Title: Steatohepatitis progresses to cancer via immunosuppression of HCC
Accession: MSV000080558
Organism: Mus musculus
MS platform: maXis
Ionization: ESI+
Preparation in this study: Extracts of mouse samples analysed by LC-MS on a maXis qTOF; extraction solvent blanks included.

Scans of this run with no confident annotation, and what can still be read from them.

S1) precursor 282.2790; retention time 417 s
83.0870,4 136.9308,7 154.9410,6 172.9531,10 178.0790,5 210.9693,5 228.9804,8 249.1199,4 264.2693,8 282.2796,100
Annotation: Best ion formula, uncertain: C18H36NO+.

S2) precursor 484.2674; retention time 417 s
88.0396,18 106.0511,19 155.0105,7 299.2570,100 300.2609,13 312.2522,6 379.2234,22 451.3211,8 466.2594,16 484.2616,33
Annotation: A weak lead: LPS 15:0, C21H42NO9P, [M+H]+. This scan alone may not settle the call. Estimated probability 0.61.

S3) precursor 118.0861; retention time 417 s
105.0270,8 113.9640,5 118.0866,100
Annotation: Best ion formula, uncertain: C5H12NO2+. This scan alone may not settle the call.

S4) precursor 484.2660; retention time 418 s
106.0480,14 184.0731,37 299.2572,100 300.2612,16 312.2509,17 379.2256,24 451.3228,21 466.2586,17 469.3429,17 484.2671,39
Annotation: Fragment formulas: 379.2256 C18H36O6P+, 299.2572 C18H35O3+, 184.0731 C5H15NO4P+. A weak lead: LPS 15:0, C21H42NO9P, [M+H]+. Estimated probability 0.65.

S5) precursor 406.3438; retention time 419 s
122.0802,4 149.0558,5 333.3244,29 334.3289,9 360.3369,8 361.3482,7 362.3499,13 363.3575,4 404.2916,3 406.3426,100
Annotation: Best ion formula, uncertain: C24H44N3O2+. This scan alone may not settle the call.

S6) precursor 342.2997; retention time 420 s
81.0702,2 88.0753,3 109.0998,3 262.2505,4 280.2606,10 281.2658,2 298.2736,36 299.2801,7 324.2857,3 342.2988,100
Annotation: The ion is C20H40NO3+. This scan alone may not settle the call. Estimated probability 0.90.

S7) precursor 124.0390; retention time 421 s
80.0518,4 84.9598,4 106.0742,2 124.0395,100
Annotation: Best ion formula, uncertain: C6H6NO2+.

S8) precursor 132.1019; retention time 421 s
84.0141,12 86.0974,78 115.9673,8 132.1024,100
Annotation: The ion is C6H14NO2+.
